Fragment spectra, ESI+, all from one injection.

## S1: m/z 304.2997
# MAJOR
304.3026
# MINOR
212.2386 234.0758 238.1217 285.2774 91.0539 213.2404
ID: Composition C21H38N+; not identified further. Retention time: 10.3 min.

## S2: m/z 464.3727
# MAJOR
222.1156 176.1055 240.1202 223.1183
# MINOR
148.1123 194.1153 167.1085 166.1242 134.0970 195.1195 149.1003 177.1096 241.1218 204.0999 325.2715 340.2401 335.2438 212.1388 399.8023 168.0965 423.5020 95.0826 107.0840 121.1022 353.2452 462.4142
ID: Low-mass fragments fit 166.1242 C10H16NO+, 148.1123 C10H14N+, 134.0970 C9H12N+. Formula: undetermined. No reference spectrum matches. Retention time: 10.5 min.

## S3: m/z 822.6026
# MAJOR
184.0733 [C5H15NO4P+] 822.6092 [C47H85NO8P+ (precursor)] 168.0795 [C5H15NO3P+]
# MINOR
820.5589 125.0026 290.2529 818.6946 365.1395 646.5789 [C41H76NO4+ loss of C6H9O4P] 337.1009 808.6343 819.6079 820.5190 818.5880 100.0755 [C5H10NO+] 819.6940 338.1073 792.5645 455.1779 607.3481 691.0153 687.9135 191.1487 271.0789 486.3536 656.6352 [C44H82NO2+ loss of C3H3O6P] 109.1018 [C8H13+] 487.3516 546.2305 343.1534 678.4396 805.5651 185.0852 511.2914 759.5664 820.6163
ID: Best ion formula, uncertain: C47H85NO8P+. Class: Glycerophospholipids. Retention time: 10.5 min.

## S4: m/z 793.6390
# MAJOR
184.0739 [C5H15NO4P+]
# MINOR
168.0776 [C5H15NO3P+] 793.6401 [C43H90N2O8P+ (precursor)] 791.6610 185.0788 186.0806 169.0906 778.5268 791.4906 790.5835 605.5375 470.3738 613.4653 200.1246 337.0991 647.1451 104.1076 789.4963 116.0714 311.2625 161.1409 441.3252 442.3285 124.9977 790.6433 121.1027 511.2996 613.5700 789.6420 340.2639 607.4702 227.1956 380.2546 618.5553 491.3445 492.3299
ID: Best ion formula, uncertain: C43H90N2O8P+. Retention time: 10.5 min.

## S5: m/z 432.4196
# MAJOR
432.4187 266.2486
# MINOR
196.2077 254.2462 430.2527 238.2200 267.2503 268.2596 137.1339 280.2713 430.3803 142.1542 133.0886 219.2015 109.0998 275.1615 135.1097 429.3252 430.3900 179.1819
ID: Low-mass fragments fit 137.1339 C10H17+. Candidate ion formulas, none certain: C29H54NO+, score 0.40. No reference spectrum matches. Retention time: 11.4 min.

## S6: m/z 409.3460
# MAJOR
409.3503 [C29H45O+ (precursor)]
# MINOR
214.1377 157.1038 197.1324 [C15H17+] 184.1248 241.1577 [C17H21O+ loss of C12H24] 253.1576 [C18H21O+ loss of C11H24] 228.1528 99.9084 131.0851 [C10H11+] 169.1012 [C13H13+] 234.1338 173.0943 185.1428 193.1943 [C14H25+] 213.1267 [C15H17O+ loss of C14H28] 185.1018 181.1033 195.1196 227.1468 155.0867 [C12H11+] 199.1474 [C15H19+] 183.1170 [C14H15+] 158.1043 242.1717 268.1817
ID: Best ion formula, uncertain: C29H45O+. Retention time: 11.9 min.
Structure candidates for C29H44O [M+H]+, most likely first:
- C=CC1=CCC(O)CC1=CC=C1CCCC2(C)C1CCC2C(C)C=CC(C)C(C)C: 5%
- CCC(CCC(C)C1CCC2C3=C(CCC21C)C1(C)CCC(=O)C=C1C=C3)C(C)C: 5%
- none of these: 90%

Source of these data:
Sample origin: Tunicata
MS platform: Bruker Maxis qTOF
Preparation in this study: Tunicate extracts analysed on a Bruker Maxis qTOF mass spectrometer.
Sample: method: Bruker Maxis qTOF; material: tunicate extract; setting: South Africa marine collection
Project: South African Tunicate Collection
Tags: Tunicates
Repository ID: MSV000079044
